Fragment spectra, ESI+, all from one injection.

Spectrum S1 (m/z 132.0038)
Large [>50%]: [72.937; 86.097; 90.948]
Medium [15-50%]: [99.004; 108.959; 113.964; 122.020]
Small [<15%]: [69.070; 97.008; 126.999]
Reads as inorganic or metal-containing ion. This scan alone may not settle the call. It comes off at 4.1 min.

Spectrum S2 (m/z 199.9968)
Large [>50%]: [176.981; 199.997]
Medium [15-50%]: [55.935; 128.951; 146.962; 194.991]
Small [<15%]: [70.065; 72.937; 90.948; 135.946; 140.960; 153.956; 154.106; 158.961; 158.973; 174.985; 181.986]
Reads as inorganic or metal-containing ion. It comes off at 4.7 min.

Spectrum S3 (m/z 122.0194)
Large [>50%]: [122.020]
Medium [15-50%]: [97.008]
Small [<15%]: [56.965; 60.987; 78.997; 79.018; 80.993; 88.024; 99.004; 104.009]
Mass differences fit H2O to 104.009. It comes off at 4.4 min.

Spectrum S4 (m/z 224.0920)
Large [>50%]: [132.081 [C9H10N+]; 178.087 [C10H12NO2+]]
Small [<15%]: [61.010; 105.070 [C8H9+]; 141.959; 159.970; 224.092 [precursor]]
[M+H]+ of C11H13NO4; best candidate, uncertain: 2-(carboxymethylamino)-3-phenylpropanoic acid, O=C(O)CNC(Cc1ccccc1)C(=O)O. Likely class: Carboxylic acids and derivatives. It comes off at 5.0 min.
Possible structures for C11H13NO4 [M+H]+ (probability): 0.52 2-(carboxymethylamino)-3-phenylpropanoic acid, O=C(O)CNC(Cc1ccccc1)C(=O)O; 0.48 other

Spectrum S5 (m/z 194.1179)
Large [>50%]: [135.044 [C8H7O2+]; 194.118 [precursor]]
Medium [15-50%]: [58.066 [C3H8N+]; 107.049 [C7H7O+]]
Likely formula C11H16NO2 ([M]+, ion C11H16NO2+). It comes off at 4.4 min.
Possible structures for C11H16NO2 [M]+ (probability): 0.53 (4-carboxyphenyl)methyl-trimethylazanium, C[N+](C)(C)Cc1ccc(C(=O)O)cc1; 0.06 (3-carboxyphenyl)methyl-trimethylazanium, C[N+](C)(C)Cc1cccc(C(=O)O)c1; 0.41 other

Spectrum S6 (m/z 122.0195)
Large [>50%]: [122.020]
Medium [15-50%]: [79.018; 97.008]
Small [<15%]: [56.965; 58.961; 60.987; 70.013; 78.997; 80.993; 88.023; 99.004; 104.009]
Mass differences fit H2O to 104.009. It comes off at 5.1 min.

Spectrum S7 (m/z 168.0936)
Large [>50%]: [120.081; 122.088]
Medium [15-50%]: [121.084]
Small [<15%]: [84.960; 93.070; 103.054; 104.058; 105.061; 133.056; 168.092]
Mass differences fit CH2O2 to 122.088. Low-mass fragments fit 103.054 C8H7+. It comes off at 4.8 min.

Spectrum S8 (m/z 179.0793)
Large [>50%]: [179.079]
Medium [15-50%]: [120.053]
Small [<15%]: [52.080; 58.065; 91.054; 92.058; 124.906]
Tentative composition C7H12N2NaO2+. This scan alone may not settle the call. It comes off at 4.3 min.

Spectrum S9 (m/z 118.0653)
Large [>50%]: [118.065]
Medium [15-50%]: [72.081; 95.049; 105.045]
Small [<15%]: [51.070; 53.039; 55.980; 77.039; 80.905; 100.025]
Tentative composition C8H8N+. This spectrum alone may not be enough to confirm it. Much of the strong signal is not assigned to this ion. It comes off at 4.8 min.

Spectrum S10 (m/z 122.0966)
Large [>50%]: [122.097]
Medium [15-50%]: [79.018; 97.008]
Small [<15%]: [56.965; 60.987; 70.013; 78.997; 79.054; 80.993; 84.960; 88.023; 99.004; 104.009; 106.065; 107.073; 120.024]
Tentative composition C8H12N+. It comes off at 4.6 min.

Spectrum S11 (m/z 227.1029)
Large [>50%]: [70.065 [C4H8N+]; 209.093 [C10H13N2O3+]]
Medium [15-50%]: [84.045 [C4H6NO+]; 181.097 [C9H13N2O2+]; 227.103 [precursor]]
Small [<15%]: [76.927; 83.881; 125.072]
Tentatively Cyclo(Pro-Glu), O=C(O)CCC1NC(=O)C2CCCN2C1=O or a related isomer (C10H14N2O4, [M+H]+). Likely class: Carboxylic acids and derivatives. It comes off at 4.9 min.
Possible structures for C10H14N2O4 [M+H]+ (probability): 0.63 Cyclo(Pro-Glu), O=C(O)CCC1NC(=O)C2CCCN2C1=O; 0.04 CC(C(=O)O)N1CC(=O)N2CCCC2C1=O; 0.33 other

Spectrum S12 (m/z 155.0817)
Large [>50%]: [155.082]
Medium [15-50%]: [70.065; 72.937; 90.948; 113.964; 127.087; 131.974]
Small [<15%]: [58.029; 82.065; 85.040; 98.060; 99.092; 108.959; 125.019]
Composition C7H11N2O2+; not identified further. It comes off at 4.2 min.

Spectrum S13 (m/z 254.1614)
Large [>50%]: [254.162 [precursor]]
Medium [15-50%]: [195.113 [C10H15N2O2+]]
Small [<15%]: [61.986; 63.889; 70.065 [C4H8N+]; 83.873; 84.960; 98.060 [C5H8NO+]; 108.968; 112.954; 125.071 [C6H9N2O+]; 167.118 [C9H15N2O+]; 212.946]
Tentatively Verpacamide A, NC(N)=NCCCC1NC(=O)C2CCCN2C1=O or a related isomer (C11H19N5O2, [M+H]+). It comes off at 4.3 min.
Possible structures for C11H19N5O2 [M+H]+ (probability): 0.65 Verpacamide A, NC(N)=NCCCC1NC(=O)C2CCCN2C1=O; 0.35 other

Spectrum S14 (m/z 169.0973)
Large [>50%]: [70.065 [C4H8N+ pyrrolinium (proline/pyrrolidine immonium)]; 169.098 [precursor]]
Medium [15-50%]: [98.060 [C5H8NO+]]
Small [<15%]: [72.045 [C3H6NO+]; 96.081; 141.103 [C7H13N2O+]]
[M+H]+ of C8H12N2O2, probably Cyclo(-Ala-Pro), CC1N=C(O)C2CCCN2C1=O. Likely class: Carboxylic acids and derivatives. It comes off at 4.9 min.
Possible structures for C8H12N2O2 [M+H]+ (probability): 0.71 Cyclo(-Ala-Pro), CC1N=C(O)C2CCCN2C1=O; 0.29 other

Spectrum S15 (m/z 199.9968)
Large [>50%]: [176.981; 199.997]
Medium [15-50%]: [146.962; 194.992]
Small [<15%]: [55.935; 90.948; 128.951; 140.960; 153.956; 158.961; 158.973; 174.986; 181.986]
Reads as inorganic or metal-containing ion. It comes off at 4.3 min.

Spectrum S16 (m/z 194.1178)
Large [>50%]: [135.044 [C8H7O2+]; 194.118 [precursor]]
Medium [15-50%]: [58.066 [C3H8N+]; 107.049 [C7H7O+]]
Small [<15%]: [152.046; 170.973]
Likely formula C11H16NO2 ([M]+, ion C11H16NO2+). It comes off at 3.9 min.
Possible structures for C11H16NO2 [M]+ (probability): 0.52 (4-carboxyphenyl)methyl-trimethylazanium, C[N+](C)(C)Cc1ccc(C(=O)O)cc1; 0.06 (3-carboxyphenyl)methyl-trimethylazanium, C[N+](C)(C)Cc1cccc(C(=O)O)c1; 0.42 other

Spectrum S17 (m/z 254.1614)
Large [>50%]: [254.162 [precursor]]
Medium [15-50%]: [195.113 [C10H15N2O2+]]
Small [<15%]: [70.065 [C4H8N+]; 84.960; 98.060 [C5H8NO+]; 125.071 [C6H9N2O+]; 167.118 [C9H15N2O+]; 194.129 [C10H16N3O+]; 212.947; 230.958; 237.135 [C11H17N4O2+]]
Tentatively Verpacamide A, NC(N)=NCCCC1NC(=O)C2CCCN2C1=O or a related isomer (C11H19N5O2, [M+H]+). Likely class: Carboxylic acids and derivatives. It comes off at 3.8 min.
Possible structures for C11H19N5O2 [M+H]+ (probability): 0.64 Verpacamide A, NC(N)=NCCCC1NC(=O)C2CCCN2C1=O; 0.36 other

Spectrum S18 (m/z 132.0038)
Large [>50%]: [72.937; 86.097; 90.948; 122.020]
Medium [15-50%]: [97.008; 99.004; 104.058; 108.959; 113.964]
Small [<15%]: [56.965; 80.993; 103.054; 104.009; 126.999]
Reads as inorganic or metal-containing ion. This scan alone may not settle the call. It comes off at 4.8 min.

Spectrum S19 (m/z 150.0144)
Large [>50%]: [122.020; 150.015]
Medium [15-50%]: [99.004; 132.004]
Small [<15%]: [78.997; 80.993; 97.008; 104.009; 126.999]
Mass differences fit H2O to 132.004, CO to 122.020. It comes off at 4.2 min.

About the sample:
Organism: Camellia sinensis
Acquired on: Thermo Q-Exactive Focus
Preparation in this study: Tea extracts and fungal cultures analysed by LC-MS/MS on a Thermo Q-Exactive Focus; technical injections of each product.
Material: dark tea leaves
Title: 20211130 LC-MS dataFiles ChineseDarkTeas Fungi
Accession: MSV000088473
